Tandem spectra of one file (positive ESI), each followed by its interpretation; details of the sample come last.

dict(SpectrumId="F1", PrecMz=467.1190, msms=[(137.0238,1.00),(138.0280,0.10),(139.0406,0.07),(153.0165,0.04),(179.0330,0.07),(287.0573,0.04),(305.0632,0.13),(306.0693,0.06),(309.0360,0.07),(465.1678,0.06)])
Likely formula C21H22O12 ([M+H]+, ion C21H23O12+). A better scan would help confirm this. Observed at 3.2 min.
Annotated peaks: 137.0238: C7H5O3+ | 287.0573: C15H11O6+

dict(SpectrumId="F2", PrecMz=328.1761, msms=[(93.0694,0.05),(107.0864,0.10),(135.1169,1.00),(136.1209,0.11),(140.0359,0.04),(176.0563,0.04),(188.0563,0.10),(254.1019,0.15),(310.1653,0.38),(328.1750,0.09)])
Likely formula C16H25NO6 ([M+H]+, ion C16H26NO6+). Observed at 3.2 min.
Annotated peaks: 93.0694: C7H9+ | 107.0864: C8H11+ | 135.1169: C10H15+ | 176.0563: C6H10NO5+ | 188.0563: C7H10NO5+ | 310.1653: C16H24NO5+ loss of H2O | 328.1750: C16H26NO6+ precursor

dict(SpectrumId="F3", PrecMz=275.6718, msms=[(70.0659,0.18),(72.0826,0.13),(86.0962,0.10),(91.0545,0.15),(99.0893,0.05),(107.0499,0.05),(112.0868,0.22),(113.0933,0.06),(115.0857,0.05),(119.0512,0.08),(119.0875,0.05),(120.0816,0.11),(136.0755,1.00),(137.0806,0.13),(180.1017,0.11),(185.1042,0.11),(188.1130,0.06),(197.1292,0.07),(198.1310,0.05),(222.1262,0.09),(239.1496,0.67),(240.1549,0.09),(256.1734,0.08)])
Small ions: 70.0659 C4H8N+. Possible markers: 70.0659 (proline immonium). No formula scored well. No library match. Observed at 3.3 min.

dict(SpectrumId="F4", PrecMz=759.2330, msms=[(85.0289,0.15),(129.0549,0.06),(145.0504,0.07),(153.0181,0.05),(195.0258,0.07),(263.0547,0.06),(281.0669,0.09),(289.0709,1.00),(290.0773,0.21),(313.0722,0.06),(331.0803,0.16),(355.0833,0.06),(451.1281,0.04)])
Likely formula C33H42O20 ([M+H]+, ion C33H43O20+). Observed at 3.5 min.
Annotated peaks: 85.0289: C4H5O2+ | 129.0549: C6H9O3+ | 145.0504: C6H9O4+ | 153.0181: C7H5O4+ | 281.0669: C13H13O7+ | 289.0709: C15H13O6+ | 313.0722: C17H13O6+ | 355.0833: C19H15O7+

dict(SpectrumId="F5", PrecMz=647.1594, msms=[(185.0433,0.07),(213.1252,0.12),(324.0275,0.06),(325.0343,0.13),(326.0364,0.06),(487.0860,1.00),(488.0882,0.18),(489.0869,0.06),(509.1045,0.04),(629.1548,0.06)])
Tentatively Cc1cc(-c2oc3cc(O)cc(O)c3c(=O)c2OC2OC(CO)C(O)C(O)C2O)ccc1OC1OC(CO)C(O)C(O)C1O or a related isomer (C28H32O16, [M+Na]+). Observed at 3.5 min.
Annotated peaks: 185.0433: C6H10NaO5+ | 213.1252: C13H18NaO+ | 487.0860: C21H20NaO12+ | 489.0869: C17H22NaO15+

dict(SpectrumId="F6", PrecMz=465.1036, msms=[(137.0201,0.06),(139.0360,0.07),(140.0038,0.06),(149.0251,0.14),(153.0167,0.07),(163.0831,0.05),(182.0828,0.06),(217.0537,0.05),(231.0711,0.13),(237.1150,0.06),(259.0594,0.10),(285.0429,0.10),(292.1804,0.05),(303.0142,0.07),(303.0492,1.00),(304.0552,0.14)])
Ion formula C21H21O12+; adduct and structure open. Observed at 3.6 min.

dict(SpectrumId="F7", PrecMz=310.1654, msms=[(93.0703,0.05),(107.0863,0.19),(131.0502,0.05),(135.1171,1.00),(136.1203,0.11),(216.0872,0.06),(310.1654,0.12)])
Tentative composition C16H24NO5+. Observed at 3.7 min.
Annotated peaks: 93.0703: C7H9+ | 107.0863: C8H11+ | 131.0502: C9H7O+ | 135.1171: C10H15+ | 216.0872: C9H14NO5+ loss of C7H10 | 310.1654: C16H24NO5+ precursor

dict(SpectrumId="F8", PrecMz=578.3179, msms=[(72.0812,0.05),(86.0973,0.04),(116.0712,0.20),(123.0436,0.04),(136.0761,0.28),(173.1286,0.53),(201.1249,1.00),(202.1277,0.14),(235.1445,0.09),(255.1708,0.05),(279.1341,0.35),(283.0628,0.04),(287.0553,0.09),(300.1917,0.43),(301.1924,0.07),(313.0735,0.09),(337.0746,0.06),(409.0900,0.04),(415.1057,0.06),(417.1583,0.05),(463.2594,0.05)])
Likely formula C28H43N5O8 ([M+H]+, ion C28H44N5O8+). Observed at 3.8 min.
Annotated peaks: 72.0812: C4H10N+ | 86.0973: C5H12N+ | 116.0712: C5H10NO2+ | 136.0761: C8H10NO+ | 173.1286: C8H17N2O2+ | 201.1249: C9H17N2O3+ | 235.1445: C13H19N2O2+ | 255.1708: C13H23N2O3+ | 287.0553: C15H11O6+ | 300.1917: C14H26N3O4+
Possible structures for C28H43N5O8 [M+H]+ (probability): CC(C)CC(NC(=O)C(N)CO)C(=O)NC(C(=O)NC(Cc1ccc(O)cc1)C(=O)N1CCCC1C(=O)O)C(C)C (in silico) (10%) | something else (90%)

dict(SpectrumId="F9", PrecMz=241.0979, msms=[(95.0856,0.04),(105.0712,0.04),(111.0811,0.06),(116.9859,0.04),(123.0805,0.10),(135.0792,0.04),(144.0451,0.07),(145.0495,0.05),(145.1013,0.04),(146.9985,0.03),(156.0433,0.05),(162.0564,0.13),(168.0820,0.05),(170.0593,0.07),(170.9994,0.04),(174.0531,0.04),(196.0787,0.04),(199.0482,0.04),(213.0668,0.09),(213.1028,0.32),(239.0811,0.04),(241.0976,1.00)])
Tentative composition C14H13N2O2+. Observed at 3.8 min.
Annotated peaks: 105.0712: C8H9+ | 144.0451: C9H6NO+ loss of C5H7NO | 145.1013: C11H13+ loss of C3N2O2 | 162.0564: C9H8NO2+ loss of C5H5N | 168.0820: C12H10N+ loss of C2H3NO2 | 213.0668: C12H9N2O2+ loss of C2H4 | 213.1028: C13H13N2O+ loss of CO | 241.0976: C14H13N2O2+ precursor
Possible structures for C14H12N2O2 [M+H]+ (probability): 2-propan-2-yl-3H-benzo[e]benzimidazole-4,5-dione, CC(C)c1nc2c([nH]1)C(=O)C(=O)c1ccccc1-2 (13%) | O=Cc1ccc(-c2ccccc2C2=NCCN2)o1 (6%) | something else (81%)

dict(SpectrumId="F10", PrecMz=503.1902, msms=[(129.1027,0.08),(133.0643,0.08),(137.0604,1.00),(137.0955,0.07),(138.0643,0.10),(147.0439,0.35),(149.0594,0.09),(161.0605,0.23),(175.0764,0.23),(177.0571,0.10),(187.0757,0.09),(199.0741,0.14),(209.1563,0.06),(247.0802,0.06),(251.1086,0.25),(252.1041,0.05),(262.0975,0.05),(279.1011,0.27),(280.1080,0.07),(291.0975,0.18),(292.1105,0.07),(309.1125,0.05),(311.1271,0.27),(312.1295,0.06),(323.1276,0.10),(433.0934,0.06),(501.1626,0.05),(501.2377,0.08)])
Tentative composition C26H31O10+. A better scan would help confirm this. Observed at 3.8 min.
Annotated peaks: 137.0604: C8H9O2+ | 147.0439: C9H7O2+ | 149.0594: C9H9O2+ | 161.0605: C10H9O2+ | 175.0764: C11H11O2+ | 187.0757: C12H11O2+ | 251.1086: C17H15O2+ | 309.1125: C19H17O4+
Possible structures for C26H32O11 [M+H-H2O]+ (probability): Dehydrodiconiferyl alcohol 4-O-beta-D-glucopyranoside, COc1cc(C2Oc3c(OC)cc(C=CCO)cc3C2CO)ccc1OC1OC(CO)C(O)C(O)C1O (30%) | COc1cc(C2Oc3c(OC)cc(C=CCOC4OC(CO)C(O)C(O)C4O)cc3C2CO)ccc1O (3%) | something else (67%)

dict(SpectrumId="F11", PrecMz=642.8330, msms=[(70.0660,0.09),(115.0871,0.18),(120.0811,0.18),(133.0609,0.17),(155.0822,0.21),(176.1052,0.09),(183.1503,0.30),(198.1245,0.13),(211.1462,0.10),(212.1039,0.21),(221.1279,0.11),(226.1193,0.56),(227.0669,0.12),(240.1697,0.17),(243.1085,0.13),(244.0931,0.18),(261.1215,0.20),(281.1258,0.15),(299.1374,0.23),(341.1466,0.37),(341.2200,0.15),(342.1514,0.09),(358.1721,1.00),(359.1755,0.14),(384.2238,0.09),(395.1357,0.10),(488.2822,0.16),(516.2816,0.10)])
Small ions: 155.0822 C7H11N2O2+, 120.0811 C8H10N+, 115.0871 C5H11N2O+, 70.0660 C4H8N+. Possible markers: 120.0811 (phenylalanine immonium). No formula scored well. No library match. Observed at 3.9 min.

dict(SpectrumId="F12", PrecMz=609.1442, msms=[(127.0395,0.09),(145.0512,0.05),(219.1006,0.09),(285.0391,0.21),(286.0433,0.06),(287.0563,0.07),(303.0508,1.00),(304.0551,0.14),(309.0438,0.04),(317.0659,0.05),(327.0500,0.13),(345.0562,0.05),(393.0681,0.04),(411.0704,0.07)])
Tentative composition C27H29O16+. Another ion of the same compound would help confirm this. Observed at 4.0 min.
Annotated peaks: 127.0395: C6H7O3+ | 287.0563: C15H11O6+ | 303.0508: C15H11O7+ | 317.0659: C16H13O7+ | 327.0500: C17H11O7+ | 393.0681: C14H17O13+

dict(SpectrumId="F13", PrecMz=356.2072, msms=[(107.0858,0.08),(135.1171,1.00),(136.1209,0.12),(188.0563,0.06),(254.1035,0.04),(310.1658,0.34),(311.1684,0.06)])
Tentative composition C18H30NO6+. Observed at 4.0 min.
Annotated peaks: 107.0858: C8H11+ | 135.1171: C10H15+ | 188.0563: C7H10NO5+ | 254.1035: C12H16NO5+ | 310.1658: C16H24NO5+ loss of C2H6O

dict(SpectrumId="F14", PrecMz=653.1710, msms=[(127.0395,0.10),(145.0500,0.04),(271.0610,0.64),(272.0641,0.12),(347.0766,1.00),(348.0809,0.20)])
Tentatively COc1cc(-c2oc3c(OC)c(O)cc(O)c3c(=O)c2OC2OC(COC(=O)CC(C)(O)CC(=O)O)C(O)C(O)C2O)ccc1O or a related isomer (C29H32O17, [M+H]+). Observed at 4.2 min.
Annotated peaks: 127.0395: C6H7O3+ | 145.0500: C6H9O4+ | 271.0610: C15H11O5+ | 347.0766: C17H15O8+

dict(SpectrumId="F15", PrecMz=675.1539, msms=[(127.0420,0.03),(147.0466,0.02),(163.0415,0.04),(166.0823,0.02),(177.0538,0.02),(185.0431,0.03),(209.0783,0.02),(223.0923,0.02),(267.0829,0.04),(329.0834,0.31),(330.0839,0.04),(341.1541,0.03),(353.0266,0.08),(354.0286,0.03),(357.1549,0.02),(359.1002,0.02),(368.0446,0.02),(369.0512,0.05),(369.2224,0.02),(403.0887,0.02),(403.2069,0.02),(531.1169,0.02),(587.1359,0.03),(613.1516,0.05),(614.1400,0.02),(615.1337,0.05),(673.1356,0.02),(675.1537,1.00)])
Likely formula C29H32O17 ([M+Na]+, ion C29H32NaO17+). Observed at 4.2 min.
Annotated peaks: 177.0538: C8H10NaO3+ | 185.0431: C6H10NaO5+ | 329.0834: C21H13O4+ | 359.1002: C15H19O10+ | 369.0512: C8H17O16+ | 403.0887: C16H19O12+ | 531.1169: C25H23O13+ | 615.1337: C27H28NaO15+ loss of C2H4O2 | 675.1537: C29H32NaO17+ precursor

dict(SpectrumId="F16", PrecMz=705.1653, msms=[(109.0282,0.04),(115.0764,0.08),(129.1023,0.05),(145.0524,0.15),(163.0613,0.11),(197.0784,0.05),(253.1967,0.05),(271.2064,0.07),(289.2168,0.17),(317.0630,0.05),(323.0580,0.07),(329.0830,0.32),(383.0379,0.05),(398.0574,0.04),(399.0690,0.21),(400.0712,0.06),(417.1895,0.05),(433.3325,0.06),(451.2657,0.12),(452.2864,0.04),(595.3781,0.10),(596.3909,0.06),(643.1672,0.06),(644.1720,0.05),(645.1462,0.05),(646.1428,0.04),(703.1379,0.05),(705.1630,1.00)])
Mass differences fit C2H4O2 to 645.1462. Small ions: 115.0764 C6H11O2+. No formula scored well. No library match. Observed at 4.2 min.

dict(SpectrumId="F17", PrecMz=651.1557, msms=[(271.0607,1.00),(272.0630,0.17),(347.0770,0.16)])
Tentatively Malonylapiin, O=C(O)CC(=O)OCC1OC(Oc2cc(O)c3c(=O)cc(-c4ccc(O)cc4)oc3c2)C(OC2OCC(O)(CO)C2O)C(O)C1O or a related isomer (C29H30O17, [M+H]+). Class: Flavonoids. Observed at 4.2 min.
Annotated peaks: 271.0607: C15H11O5+ | 347.0770: C17H15O8+
Possible structures for C29H30O17 [M+H]+ (probability): Malonylapiin, O=C(O)CC(=O)OCC1OC(Oc2cc(O)c3c(=O)cc(-c4ccc(O)cc4)oc3c2)C(OC2OCC(O)(CO)C2O)C(O)C1O (26%) | something else (74%)

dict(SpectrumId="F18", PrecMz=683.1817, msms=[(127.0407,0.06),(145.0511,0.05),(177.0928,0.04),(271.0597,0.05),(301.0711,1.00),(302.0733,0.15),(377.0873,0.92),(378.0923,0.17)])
Likely formula C30H34O18 ([M+H]+, ion C30H35O18+). Class: Flavonoids. Observed at 4.3 min.
Annotated peaks: 301.0711: C16H13O6+ | 377.0873: C18H17O9+

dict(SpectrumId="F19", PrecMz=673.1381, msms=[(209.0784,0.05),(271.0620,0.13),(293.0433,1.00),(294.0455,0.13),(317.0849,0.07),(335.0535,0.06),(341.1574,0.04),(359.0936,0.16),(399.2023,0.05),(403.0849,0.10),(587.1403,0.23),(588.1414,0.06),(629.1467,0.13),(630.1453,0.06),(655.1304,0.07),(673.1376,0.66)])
Tentatively Malonylapiin, O=C(O)CC(=O)OCC1OC(Oc2cc(O)c3c(=O)cc(-c4ccc(O)cc4)oc3c2)C(OC2OCC(O)(CO)C2O)C(O)C1O or a related isomer (C29H30O17, [M+Na]+). Observed at 4.3 min.
Annotated peaks: 209.0784: C9H14NaO4+ | 271.0620: C15H11O5+ | 293.0433: C15H10NaO5+ | 317.0849: C11H18NaO9+ | 335.0535: C17H12NaO6+ | 359.0936: C22H15O5+ | 403.0849: C14H20NaO12+ | 587.1403: C26H28NaO14+ loss of C3H2O3 | 655.1304: C29H28NaO16+ loss of H2O | 673.1376: C29H30NaO17+ precursor
Possible structures for C29H30O17 [M+Na]+ (probability): Malonylapiin, O=C(O)CC(=O)OCC1OC(Oc2cc(O)c3c(=O)cc(-c4ccc(O)cc4)oc3c2)C(OC2OCC(O)(CO)C2O)C(O)C1O (11%) | something else (89%)

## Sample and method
Source given for the study: Homo sapiens
MS platform: maXis
Sample: method: C18 RP-UHPLC, positive polarity, Bruker maXis Impact; extract: ethanol; material: CIAO_food_mix
Data set: CIAO C18-LC-MS/MS Positive Polarity
MassIVE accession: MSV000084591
